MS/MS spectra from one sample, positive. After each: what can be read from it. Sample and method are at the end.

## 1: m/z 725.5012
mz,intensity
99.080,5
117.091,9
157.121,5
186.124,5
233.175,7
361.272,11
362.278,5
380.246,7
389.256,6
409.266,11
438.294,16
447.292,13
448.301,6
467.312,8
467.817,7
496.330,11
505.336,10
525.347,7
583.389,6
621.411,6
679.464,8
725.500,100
Neutral losses: C2H6O to 679.464. Eluted at 587 s.

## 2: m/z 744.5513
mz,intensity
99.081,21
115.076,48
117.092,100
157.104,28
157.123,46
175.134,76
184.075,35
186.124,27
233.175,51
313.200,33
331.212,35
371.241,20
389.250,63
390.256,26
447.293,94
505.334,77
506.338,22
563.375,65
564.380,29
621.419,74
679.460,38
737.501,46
Best ion formula, uncertain: C41H79NO8P+. Eluted at 569 s.
Peaks: 99.081 = C6H11O+; 115.076 = C6H11O2+; 117.092 = C6H13O2+; 157.104 = C12H13+; 157.123 = C9H17O2+; 175.134 = C9H19O3+; 233.175 = C12H25O4+; 505.334 = C26H50O7P+; 563.375 = C29H56O8P+

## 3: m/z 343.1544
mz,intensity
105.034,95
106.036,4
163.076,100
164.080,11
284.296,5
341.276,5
[M+H]+ of C20H22O5; best candidate, uncertain: Di(propylene glycol) dibenzoate, CC(COCC(C)OC(=O)c1ccccc1)OC(=O)c1ccccc1. Estimated probability 0.61. Eluted at 562 s.
Candidates for C20H22O5 [M+H]+, with the chance of each: 61% Di(propylene glycol) dibenzoate, CC(COCC(C)OC(=O)c1ccccc1)OC(=O)c1ccccc1; 11% 2-(2-benzoyloxypropoxy)propyl benzoate, CC(COC(=O)c1ccccc1)OCC(C)OC(=O)c1ccccc1; 10% 3-(3-benzoyloxypropoxy)propyl benzoate, O=C(OCCCOCCCOC(=O)c1ccccc1)c1ccccc1; 9% 2-(1-benzoyloxypropan-2-yloxy)propyl benzoate, CC(COC(=O)c1ccccc1)OC(C)COC(=O)c1ccccc1; 9% something else
Peaks: 105.034 = C7H5O+; 163.076 = C10H11O2+

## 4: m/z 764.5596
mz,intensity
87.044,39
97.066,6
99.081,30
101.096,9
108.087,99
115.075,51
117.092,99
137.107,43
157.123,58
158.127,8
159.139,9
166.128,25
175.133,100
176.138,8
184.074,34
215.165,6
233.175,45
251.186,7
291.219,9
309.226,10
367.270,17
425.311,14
Likely the lipid PC O-36:6 (C44H78NO7P, [M+H]+). This scan alone may not settle the call. Estimated probability 0.74. Eluted at 581 s.
Peaks: 87.044 = C4H7O2+; 97.066 = C6H9O+; 99.081 = C6H11O+; 101.096 = C6H13O+; 115.075 = C6H11O2+; 117.092 = C6H13O2+; 157.123 = C9H17O2+; 159.139 = C9H19O2+; 175.133 = C9H19O3+; 184.074 = C5H15NO4P+; 215.165 = C12H23O3+; 233.175 = C12H25O4+; 425.311 = C28H41O3+

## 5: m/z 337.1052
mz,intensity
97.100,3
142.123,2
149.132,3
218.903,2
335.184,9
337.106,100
Best ion formula, uncertain: C18H18NaO5+. This scan alone may not settle the call. Eluted at 578 s.

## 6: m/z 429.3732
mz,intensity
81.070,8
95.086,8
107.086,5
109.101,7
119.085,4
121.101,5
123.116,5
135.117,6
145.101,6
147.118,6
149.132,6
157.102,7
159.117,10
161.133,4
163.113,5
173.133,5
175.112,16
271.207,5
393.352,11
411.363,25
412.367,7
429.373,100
Tentatively CCC(CCC(C)C1CCC2C3C(=O)C=C4CC(O)CCC4(C)C3CCC12C)C(C)C or a related isomer (C29H48O2, [M+H]+). Likely class: Steroids and steroid derivatives. Estimated probability 0.51. Eluted at 565 s.
Candidates for C29H48O2 [M+H]+, with the chance of each: 24% CCC(CCC(C)C1CCC2C3C(=O)C=C4CC(O)CCC4(C)C3CCC12C)C(C)C; 10% 6alpha-hydroxystigmast-4-en-3-one, CCC(CCC(C)C1CCC2C3CC(O)C4=CC(=O)CCC4(C)C3CCC12C)C(C)C; 5% CCC(CCC(C)C1CCC2C3C(C=O)=C4CC(O)CCC4(C)C3CCC12C)C(C)C; 61% something else
Peaks: 81.070 = C6H9+; 95.086 = C7H11+; 107.086 = C8H11+; 109.101 = C8H13+; 119.085 = C9H11+; 121.101 = C9H13+; 123.116 = C9H15+; 135.117 = C10H15+; 145.101 = C11H13+; 147.118 = C11H15+; 149.132 = C11H17+; 157.102 = C12H13+; 159.117 = C12H15+; 161.133 = C12H17+; 163.113 = C11H15O+; 173.133 = C13H17+; 175.112 = C12H15O+; 271.207 = C19H27O+; 393.352 = C29H45+; 411.363 = C29H47O+; 429.373 = C29H49O2+ precursor

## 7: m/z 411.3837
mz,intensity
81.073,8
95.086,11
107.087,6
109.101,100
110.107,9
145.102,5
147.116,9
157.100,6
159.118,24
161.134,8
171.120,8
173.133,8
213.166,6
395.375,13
C26H51O3+; most likely C26H50O3 as [M+H]+. No structure assigned. This scan alone may not settle the call. Estimated probability 0.87. Eluted at 558 s.
Peaks: 95.086 = C7H11+; 107.087 = C8H11+; 109.101 = C8H13+; 145.102 = C11H13+; 147.116 = C11H15+; 159.118 = C12H15+; 161.134 = C12H17+; 173.133 = C13H17+

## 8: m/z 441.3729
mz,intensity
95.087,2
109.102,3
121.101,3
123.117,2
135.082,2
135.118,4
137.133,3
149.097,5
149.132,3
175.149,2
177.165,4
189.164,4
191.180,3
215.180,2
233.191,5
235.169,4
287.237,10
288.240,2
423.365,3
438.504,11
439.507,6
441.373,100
Composition C30H49O2+; not identified further. Estimated probability 1.00. Eluted at 538 s.
Peaks: 95.087 = C7H11+; 109.102 = C8H13+; 121.101 = C9H13+; 123.117 = C9H15+; 135.082 = C9H11O+; 135.118 = C10H15+; 137.133 = C10H17+; 149.097 = C10H13O+; 149.132 = C11H17+; 175.149 = C13H19+; 177.165 = C13H21+; 189.164 = C14H21+; 191.180 = C14H23+; 215.180 = C16H23+; 233.191 = C16H25O+; 235.169 = C15H23O2+; 287.237 = C20H31O+; 423.365 = C30H47O+; 441.373 = C30H49O2+ precursor

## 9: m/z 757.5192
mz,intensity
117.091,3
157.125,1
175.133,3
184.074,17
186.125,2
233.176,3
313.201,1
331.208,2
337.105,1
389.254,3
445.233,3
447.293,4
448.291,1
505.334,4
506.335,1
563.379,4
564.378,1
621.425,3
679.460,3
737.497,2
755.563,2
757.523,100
Best ion formula, uncertain: C42H75N2NaO6P+. This ion alone may not settle the call. Estimated probability 0.76. Eluted at 564 s.
Peaks: 117.091 = C6H13O2+; 157.125 = C9H17O2+; 175.133 = C9H19O3+; 186.125 = C11H17NNa+; 757.523 = C42H75N2NaO6P+ precursor

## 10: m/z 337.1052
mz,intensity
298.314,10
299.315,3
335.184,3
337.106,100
Best ion formula, uncertain: C18H18NaO5+. This scan alone may not settle the call. Eluted at 546 s.

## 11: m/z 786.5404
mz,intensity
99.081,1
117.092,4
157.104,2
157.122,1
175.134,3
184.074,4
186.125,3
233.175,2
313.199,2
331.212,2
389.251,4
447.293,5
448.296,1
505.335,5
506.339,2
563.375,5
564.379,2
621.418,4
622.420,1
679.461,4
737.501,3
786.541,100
Likely the lipid PC O-36:6 (C44H78NO7P, [M+Na]+). This ion alone may not settle the call. Estimated probability 0.71. Eluted at 580 s.
Peaks: 99.081 = C6H11O+; 117.092 = C6H13O2+; 157.122 = C9H17O2+; 175.134 = C9H19O3+; 186.125 = C11H17NNa+; 233.175 = C12H25O4+; 786.541 = C44H78NNaO7P+ precursor

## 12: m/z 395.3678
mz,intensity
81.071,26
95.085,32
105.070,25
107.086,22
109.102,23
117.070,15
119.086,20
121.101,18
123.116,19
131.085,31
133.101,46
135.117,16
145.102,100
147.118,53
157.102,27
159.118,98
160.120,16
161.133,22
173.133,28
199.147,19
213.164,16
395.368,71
Best ion formula, uncertain: C29H47+. Estimated probability 0.88. Eluted at 556 s.
Candidates, with the chance of each: 19% Ikshusterol, CCC(CCC(C)C1CCC2C3C(O)C=C4CC(O)CCC4(C)C3CCC12C)C(C)C as [M+H-2H2O]+; 4% Stigmast-4-ene-3,6-diol, CCC(CCC(C)C1CCC2C3CC(O)C4=CC(O)CCC4(C)C3CCC12C)C(C)C as [M+H-2H2O]+; 4% CCC(CCC(C)C1CCC2C3C=CC4=CC=CCC4(C)C3CCC12C)C(C)C as [M+H]+; 73% something else
Peaks: 81.071 = C6H9+; 95.085 = C7H11+; 105.070 = C8H9+; 107.086 = C8H11+; 109.102 = C8H13+; 117.070 = C9H9+; 119.086 = C9H11+; 121.101 = C9H13+; 123.116 = C9H15+; 131.085 = C10H11+; 133.101 = C10H13+; 135.117 = C10H15+; 145.102 = C11H13+; 147.118 = C11H15+; 157.102 = C12H13+; 159.118 = C12H15+; 161.133 = C12H17+; 173.133 = C13H17+; 199.147 = C15H19+; 213.164 = C16H21+; 395.368 = C29H47+ precursor

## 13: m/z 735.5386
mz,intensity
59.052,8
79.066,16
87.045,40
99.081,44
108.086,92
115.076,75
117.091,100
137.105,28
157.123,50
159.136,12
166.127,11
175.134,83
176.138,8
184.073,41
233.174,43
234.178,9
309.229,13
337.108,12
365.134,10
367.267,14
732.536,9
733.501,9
Best ion formula, uncertain: C42H76N2O6P+. This scan alone may not settle the call. Estimated probability 0.81. Eluted at 569 s.
Peaks: 87.045 = C4H7O2+; 99.081 = C6H11O+; 115.076 = C6H11O2+; 117.091 = C6H13O2+; 157.123 = C9H17O2+; 175.134 = C9H19O3+; 184.073 = C5H15NO4P+; 367.267 = C25H35O2+

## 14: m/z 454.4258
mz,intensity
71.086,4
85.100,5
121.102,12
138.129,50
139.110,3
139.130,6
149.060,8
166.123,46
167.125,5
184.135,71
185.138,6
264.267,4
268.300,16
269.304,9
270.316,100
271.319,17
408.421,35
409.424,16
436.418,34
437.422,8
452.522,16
Tentatively 10-(octadecylamino)-10-oxodecanoic acid, CCCCCCCCCCCCCCCCCCNC(=O)CCCCCCCCC(=O)O or a related isomer (C28H55NO3, [M+H]+). Estimated probability 0.69. Eluted at 553 s.
Candidates for C28H55NO3 [M+H]+, with the chance of each: 69% 10-(octadecylamino)-10-oxodecanoic acid, CCCCCCCCCCCCCCCCCCNC(=O)CCCCCCCCC(=O)O; 31% something else
Peaks: 85.100 = C6H13+; 121.102 = C9H13+; 138.129 = C9H16N+; 166.123 = C10H16NO+; 184.135 = C10H18NO2+; 264.267 = C18H34N+; 268.300 = C18H38N+; 270.316 = C18H40N+; 408.421 = C27H54NO+; 436.418 = C28H54NO2+

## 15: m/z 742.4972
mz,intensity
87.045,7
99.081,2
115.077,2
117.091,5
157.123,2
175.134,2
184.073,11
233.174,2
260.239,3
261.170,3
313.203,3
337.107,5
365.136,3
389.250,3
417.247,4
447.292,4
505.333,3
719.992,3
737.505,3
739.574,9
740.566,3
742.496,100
By mass alone: 115.077 C6H11O2+, 87.045 C4H7O2+. Eluted at 576 s.

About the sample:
Species: Homo sapiens
Instrument: maXis
Study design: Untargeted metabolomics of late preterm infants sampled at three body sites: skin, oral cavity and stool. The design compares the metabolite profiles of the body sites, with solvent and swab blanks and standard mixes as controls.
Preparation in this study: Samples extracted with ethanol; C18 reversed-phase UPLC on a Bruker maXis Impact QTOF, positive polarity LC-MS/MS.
Method: C18 RP-UPLC maXis Impact positive mode
Clinical group: healthy late preterm infant
Material: oral cavity swab
Tags: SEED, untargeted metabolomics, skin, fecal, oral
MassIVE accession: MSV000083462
